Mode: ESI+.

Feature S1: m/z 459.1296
70.0659|5.9 <C4H8N+>
84.0814|3.1
86.0970|4.6 <C5H12N+>
134.0462|11.5 <C5H4N5+>
165.0231|8.9 <C6H5N4S+>
182.0496|75.8 <C6H8N5S+>
208.0287|100.0 <C7H6N5OS+>
287.0374|7.0
327.0868|51.3 <C11H15N6O4S+ (piece *n1cnc2c(NC(=O)NC(C(=O)O)C(C)O)nc(SC)nc21)>
ID: Likely CSc1nc(NC(=O)NC(C(=O)O)C(C)O)c2ncn(C3OC(CO)C(O)C3O)c2n1 (C16H22N6O8S, [M+H]+). Class: Purine nucleosides. Energy setting: 27.5.
Chance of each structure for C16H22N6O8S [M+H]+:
  CSc1nc(NC(=O)NC(C(=O)O)C(C)O)c2ncn(C3OC(CO)C(O)C3O)c2n1, p=0.72
  other, p=0.28

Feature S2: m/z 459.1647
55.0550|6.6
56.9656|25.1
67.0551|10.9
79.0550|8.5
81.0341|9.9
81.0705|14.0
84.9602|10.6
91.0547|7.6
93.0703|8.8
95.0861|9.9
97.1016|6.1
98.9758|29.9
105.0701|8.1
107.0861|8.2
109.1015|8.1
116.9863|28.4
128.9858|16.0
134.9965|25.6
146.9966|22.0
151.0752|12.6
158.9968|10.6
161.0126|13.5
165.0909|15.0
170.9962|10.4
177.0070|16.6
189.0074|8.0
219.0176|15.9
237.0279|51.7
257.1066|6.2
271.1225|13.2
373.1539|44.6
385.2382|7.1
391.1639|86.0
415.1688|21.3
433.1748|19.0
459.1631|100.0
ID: By mass alone: 109.1015 C8H13+, 105.0701 C8H9+, 97.1016 C7H13+, 95.0861 C7H11+, 93.0703 C7H9+, 91.0547 C7H7+. No formula scored well. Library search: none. Energy setting: 27.5.

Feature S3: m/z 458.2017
55.0186|8.3 <C3H3O+>
55.0550|15.1 <C4H7+>
67.0550|27.9 <C5H7+>
69.0342|44.8 <C4H5O+>
69.0705|10.4 <C5H9+>
70.0658|9.2
79.0549|34.6 <C6H7+>
81.0341|18.9 <C5H5O+>
81.0705|31.3 <C6H9+>
85.0289|18.1 <C4H5O2+>
91.0548|95.9 <C7H7+>
93.0704|36.2 <C7H9+>
95.0496|25.6 <C6H7O+>
97.0287|10.2 <C5H5O2+>
98.9759|11.5
105.0703|94.8 <C8H9+>
107.0858|22.1 <C8H11+>
109.0652|9.8 <C7H9O+>
115.0543|12.3 <C9H7+>
116.0623|10.4 <C9H8+•>
117.0702|15.7 <C9H9+>
119.0857|43.5 <C9H11+>
127.0394|10.6 <C6H7O3+>
128.0620|8.4
129.0701|27.6 <C10H9+>
131.0857|57.5 <C10H11+>
133.0648|9.7 <C9H9O+>
133.1013|18.6 <C10H13+>
141.0693|8.9 <C11H9+>
142.0776|19.6 <C11H10+•>
145.1010|9.1 <C11H13+>
147.1166|11.3 <C11H15+>
157.1015|9.1 <C12H13+>
165.0910|8.3 <C10H13O2+>
175.1117|100.0 <C12H15O+>
237.0279|10.8 <C10H7NO6+•>
ID: Tentative composition C21H32NO10+. Energy setting: 27.5.
Chance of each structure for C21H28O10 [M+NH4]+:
  Picrodendrin A, COC(CO)=C1CC2(OC1=O)C1OC1C1(O)C3C(=O)OC(C(OC)C21C)C3(O)C(C)C, p=0.14
  other, p=0.86

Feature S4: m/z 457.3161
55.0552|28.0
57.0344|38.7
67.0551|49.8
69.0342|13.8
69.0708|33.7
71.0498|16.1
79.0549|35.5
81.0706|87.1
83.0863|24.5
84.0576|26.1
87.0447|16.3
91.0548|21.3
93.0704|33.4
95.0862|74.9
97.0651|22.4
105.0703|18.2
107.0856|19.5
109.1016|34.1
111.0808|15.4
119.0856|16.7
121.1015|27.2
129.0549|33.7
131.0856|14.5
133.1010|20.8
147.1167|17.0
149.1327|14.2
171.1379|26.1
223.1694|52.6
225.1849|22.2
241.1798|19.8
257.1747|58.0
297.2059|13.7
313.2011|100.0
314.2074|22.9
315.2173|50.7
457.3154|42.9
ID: By mass alone: 171.1379 C10H19O2+, 149.1327 C11H17+, 147.1167 C11H15+, 133.1010 C10H13+, 131.0856 C10H11+, 129.0549 C6H9O3+, 121.1015 C9H13+, 119.0856 C9H11+, 111.0808 C7H11O+, 109.1016 C8H13+, 107.0856 C8H11+, 105.0703 C8H9+, 97.0651 C6H9O+, 93.0704 C7H9+. No formula scored well. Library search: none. Energy setting: 27.5.

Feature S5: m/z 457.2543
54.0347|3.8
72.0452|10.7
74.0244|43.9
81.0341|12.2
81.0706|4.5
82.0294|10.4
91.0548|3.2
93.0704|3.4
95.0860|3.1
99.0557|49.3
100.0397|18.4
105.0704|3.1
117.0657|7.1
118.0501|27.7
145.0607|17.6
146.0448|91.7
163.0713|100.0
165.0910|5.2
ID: By mass alone: 146.0448 C5H8NO4+, 145.0607 C5H9N2O3+, 118.0501 C4H8NO3+, 117.0657 C4H9N2O2+, 100.0397 C4H6NO2+, 99.0557 C4H7N2O+. Ranked ion formulas (unconfirmed): C22H37N2O8+, score 0.42. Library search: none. Energy setting: 27.5.

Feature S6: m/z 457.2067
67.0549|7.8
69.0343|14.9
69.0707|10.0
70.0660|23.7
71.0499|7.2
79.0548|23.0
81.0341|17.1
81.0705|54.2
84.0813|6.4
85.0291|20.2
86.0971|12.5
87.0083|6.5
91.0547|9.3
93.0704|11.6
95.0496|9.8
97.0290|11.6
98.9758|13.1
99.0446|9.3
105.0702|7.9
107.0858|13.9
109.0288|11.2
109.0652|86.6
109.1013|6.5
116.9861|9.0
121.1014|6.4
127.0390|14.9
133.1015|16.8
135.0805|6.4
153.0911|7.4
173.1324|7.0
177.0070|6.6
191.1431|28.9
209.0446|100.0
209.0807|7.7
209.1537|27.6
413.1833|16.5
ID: Mass differences fit C12H20O10 to 133.1015. By mass alone: 173.1324 C13H17+, 153.0911 C9H13O2+, 135.0805 C9H11O+, 133.1015 C10H13+, 127.0390 C6H7O3+, 121.1014 C9H13+, 109.1013 C8H13+, 109.0652 C7H9O+, 109.0288 C6H5O2+, 107.0858 C8H11+, 105.0702 C8H9+, 99.0446 C5H7O2+, 97.0290 C5H5O2+, 95.0496 C6H7O+, 93.0704 C7H9+, 91.0547 C7H7+, 84.0813 C5H10N+. No formula scored well. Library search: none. Energy setting: 27.5.

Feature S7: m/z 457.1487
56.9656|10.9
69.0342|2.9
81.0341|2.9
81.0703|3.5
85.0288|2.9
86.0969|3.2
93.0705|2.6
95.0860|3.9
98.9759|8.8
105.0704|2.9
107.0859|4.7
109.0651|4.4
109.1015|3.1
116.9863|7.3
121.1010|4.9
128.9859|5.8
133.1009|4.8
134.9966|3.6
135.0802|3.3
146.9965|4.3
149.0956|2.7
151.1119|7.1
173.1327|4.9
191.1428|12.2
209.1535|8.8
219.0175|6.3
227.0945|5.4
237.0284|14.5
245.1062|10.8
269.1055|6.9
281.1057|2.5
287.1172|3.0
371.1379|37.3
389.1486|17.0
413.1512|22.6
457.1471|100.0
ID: By mass alone: 173.1327 C13H17+, 151.1119 C10H15O+, 135.0802 C9H11O+, 133.1009 C10H13+, 121.1010 C9H13+, 109.1015 C8H13+, 109.0651 C7H9O+, 107.0859 C8H11+, 105.0704 C8H9+, 95.0860 C7H11+, 86.0969 C5H12N+, 85.0288 C4H5O2+, 81.0703 C6H9+. No formula scored well. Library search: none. Energy setting: 27.5.

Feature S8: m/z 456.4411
55.0551|2.1
57.0707|16.1 <C4H9+>
67.0550|2.4 <C5H7+>
70.0659|11.8
71.0863|9.3 <C5H11+>
81.0707|2.4 <C6H9+>
83.0861|2.5 <C6H11+>
85.1017|2.6 <C6H13+>
88.0763|21.1
95.0859|3.1 <C7H11+>
102.0918|14.0
200.2009|52.1 <C12H26NO+>
218.2116|3.8 <C12H28NO2+>
283.2630|54.2 <C18H35O2+>
284.2665|1.9
456.4411|100.0 <precursor>
ID: Tentative composition C28H58NO3+. Energy setting: 27.5.

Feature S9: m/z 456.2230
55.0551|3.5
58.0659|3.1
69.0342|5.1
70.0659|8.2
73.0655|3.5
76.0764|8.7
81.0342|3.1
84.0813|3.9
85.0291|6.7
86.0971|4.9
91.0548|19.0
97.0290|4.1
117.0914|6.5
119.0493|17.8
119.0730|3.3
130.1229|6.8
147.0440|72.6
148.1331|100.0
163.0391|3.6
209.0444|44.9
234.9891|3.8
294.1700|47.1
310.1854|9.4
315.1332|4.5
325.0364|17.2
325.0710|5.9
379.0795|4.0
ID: Mass differences fit C6H10O5 to 294.1700. Ranked ion formulas (unconfirmed): C22H34NO9+, score 0.69. Under C22H34NO9+: main product ions: 310.1854 C13H28NO7+, 294.1700 C16H24NO4+, 209.0444 C10H9O5+, 147.0440 C9H7O2+, 119.0493 C8H7O+, 117.0914 C6H13O2+, 97.0290 C5H5O2+, 91.0548 C7H7+, 85.0291 C4H5O2+, 69.0342 C4H5O+. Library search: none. Energy setting: 27.5.

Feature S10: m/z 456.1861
55.0187|4.3 <C3H3O+>
57.0344|4.0 <C3H5O+>
57.0707|11.9 <C4H9+>
59.0500|100.0 <C3H7O+>
69.0343|12.9 <C4H5O+>
73.0292|9.3 <C3H5O2+>
81.0341|10.9 <C5H5O+>
85.0290|31.8 <C4H5O2+>
87.0082|11.3 <C3H3O3+>
91.0548|6.2 <C7H7+>
97.0288|11.1 <C5H5O2+>
99.0445|4.7 <C5H7O2+>
105.0186|12.3 <C3H5O4+>
105.0700|3.1
107.0495|3.3
109.0287|9.5 <C6H5O2+>
115.1120|30.8 <C7H15O+>
117.0701|4.5 <C9H9+>
127.0391|16.7 <C6H7O3+>
145.0493|6.5 <C6H9O4+>
159.0287|5.3 <C6H7O5+>
173.1538|6.1 <C10H21O2+>
191.1641|52.3 <C10H23O3+>
ID: Tentative composition C21H30NO10+. Energy setting: 27.5.

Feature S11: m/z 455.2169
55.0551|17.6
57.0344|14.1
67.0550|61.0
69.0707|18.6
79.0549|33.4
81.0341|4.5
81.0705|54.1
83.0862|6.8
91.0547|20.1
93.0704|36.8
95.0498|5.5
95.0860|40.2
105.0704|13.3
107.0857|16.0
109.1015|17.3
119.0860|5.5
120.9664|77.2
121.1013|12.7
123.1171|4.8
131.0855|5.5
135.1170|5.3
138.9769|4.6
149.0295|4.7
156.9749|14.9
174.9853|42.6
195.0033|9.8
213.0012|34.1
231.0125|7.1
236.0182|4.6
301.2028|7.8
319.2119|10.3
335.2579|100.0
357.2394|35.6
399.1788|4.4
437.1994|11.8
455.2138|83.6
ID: Mass differences fit H3PO4 to 357.2394. By mass alone: 135.1170 C10H15+, 131.0855 C10H11+, 121.1013 C9H13+, 119.0860 C9H11+, 109.1015 C8H13+, 107.0857 C8H11+, 105.0704 C8H9+, 95.0860 C7H11+, 91.0547 C7H7+. Possible markers: 91.0547 (benzyl or tropylium). No formula scored well. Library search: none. Energy setting: 27.5.

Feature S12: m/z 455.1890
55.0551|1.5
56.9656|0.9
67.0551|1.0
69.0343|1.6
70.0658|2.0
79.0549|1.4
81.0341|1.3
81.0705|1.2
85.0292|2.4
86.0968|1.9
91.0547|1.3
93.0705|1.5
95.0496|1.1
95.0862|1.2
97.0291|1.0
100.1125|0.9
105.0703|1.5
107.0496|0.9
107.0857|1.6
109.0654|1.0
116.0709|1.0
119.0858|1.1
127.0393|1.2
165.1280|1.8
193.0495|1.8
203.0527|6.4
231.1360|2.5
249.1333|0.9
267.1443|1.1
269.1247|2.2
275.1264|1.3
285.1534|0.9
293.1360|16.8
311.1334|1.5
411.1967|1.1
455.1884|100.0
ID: Mass differences fit C6H10O5 to 293.1360. By mass alone: 165.1280 C11H17O+, 127.0393 C6H7O3+, 119.0858 C9H11+, 116.0709 C5H10NO2+, 107.0857 C8H11+, 107.0496 C7H7O+, 105.0703 C8H9+, 100.1125 C6H14N+, 95.0496 C6H7O+, 91.0547 C7H7+, 86.0968 C5H12N+. No formula scored well. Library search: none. Energy setting: 27.5.

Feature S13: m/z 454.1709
55.0551|4.0 <C4H7+>
57.0342|3.7
69.0343|4.3 <C4H5O+>
70.0659|8.7
72.0450|3.7
84.0813|6.8
85.0290|4.4 <C4H5O2+>
86.0606|7.9
86.0968|3.7
91.0548|4.5 <C7H7+>
101.0840|8.3
110.0716|19.7
135.0443|6.1 <C8H7O2+>
145.0287|3.8
147.0437|7.7 <C9H7O2+>
159.0442|6.0 <C10H7O2+>
161.0235|6.3 <C9H5O3+>
163.0390|16.6 <C9H7O3+>
169.0647|3.8
173.0229|6.6
185.0594|3.2
187.0391|3.3
187.0759|4.2 <C12H11O2+>
191.0341|7.0 <C10H7O4+>
201.0546|8.5 <C12H9O3+>
215.0701|36.6 <C13H11O3+>
219.0653|27.4 <C12H11O4+>
227.0698|4.4 <C14H11O3+>
232.0965|3.9
245.0808|100.0 <C14H13O4+>
262.1064|5.5
291.1328|4.7
292.1420|10.9
365.0854|3.2
393.1182|9.5 <C19H21O9+ (C2H7NO lost)>
419.1324|3.4
ID: Tentative composition C21H28NO10+. Energy setting: 27.5.

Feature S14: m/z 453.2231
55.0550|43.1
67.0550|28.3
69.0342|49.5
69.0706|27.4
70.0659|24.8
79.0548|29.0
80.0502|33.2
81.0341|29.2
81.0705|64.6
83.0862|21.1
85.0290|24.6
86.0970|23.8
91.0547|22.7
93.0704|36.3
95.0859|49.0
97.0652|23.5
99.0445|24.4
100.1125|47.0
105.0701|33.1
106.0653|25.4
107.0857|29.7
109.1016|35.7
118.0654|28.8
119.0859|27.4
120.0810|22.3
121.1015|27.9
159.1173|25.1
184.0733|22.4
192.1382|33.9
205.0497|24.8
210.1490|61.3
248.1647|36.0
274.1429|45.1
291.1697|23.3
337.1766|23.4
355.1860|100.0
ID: Mass differences fit C6H10O5 to 291.1697. By mass alone: 159.1173 C12H15+, 121.1015 C9H13+, 120.0810 C8H10N+, 119.0859 C9H11+, 118.0654 C8H8N+, 109.1016 C8H13+, 107.0857 C8H11+, 106.0653 C7H8N+, 105.0701 C8H9+, 100.1125 C6H14N+, 99.0445 C5H7O2+, 97.0652 C6H9O+, 95.0859 C7H11+, 93.0704 C7H9+, 91.0547 C7H7+. Possible markers: 120.0810 (phenylalanine immonium), 91.0547 (benzyl or tropylium). No formula scored well. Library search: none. Energy setting: 27.5.

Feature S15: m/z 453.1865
67.0550|4.5 <C5H7+>
94.0657|3.9
122.0602|13.7 <C7H8NO+>
136.0757|72.8 <C8H10NO+>
164.0706|100.0 <C9H10NO2+>
182.0812|5.4 <C9H12NO3+>
278.1022|38.1 <C14H16NO5+>
296.1128|42.8 <C14H18NO6+>
314.1229|11.6 <C14H20NO7+>
ID: Tentative composition C21H29N2O9+. Energy setting: 27.5.

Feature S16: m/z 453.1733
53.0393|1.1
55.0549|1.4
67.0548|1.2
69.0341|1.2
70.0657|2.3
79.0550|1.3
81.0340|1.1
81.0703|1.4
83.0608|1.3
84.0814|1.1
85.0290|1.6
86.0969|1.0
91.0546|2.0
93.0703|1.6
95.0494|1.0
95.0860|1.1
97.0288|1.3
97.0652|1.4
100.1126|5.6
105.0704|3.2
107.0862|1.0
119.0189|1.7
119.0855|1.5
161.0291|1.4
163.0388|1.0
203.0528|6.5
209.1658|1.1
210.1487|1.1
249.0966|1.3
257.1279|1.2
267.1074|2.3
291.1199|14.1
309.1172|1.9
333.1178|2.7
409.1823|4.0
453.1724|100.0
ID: Mass differences fit C6H10O5 to 291.1199. By mass alone: 119.0855 C9H11+, 105.0704 C8H9+, 100.1126 C6H14N+, 97.0652 C6H9O+, 97.0288 C5H5O2+, 95.0860 C7H11+, 95.0494 C6H7O+, 93.0703 C7H9+, 91.0546 C7H7+, 86.0969 C5H12N+, 83.0608 C4H7N2+, 81.0703 C6H9+, 81.0340 C5H5O+. No formula scored well. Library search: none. Energy setting: 27.5.

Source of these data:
Study organism: Hemerocallis fulva
Acquired on: Q Exactive
Title: Reference metabolome of Hemerocallis fulva, several tissues, redundant spectra removed
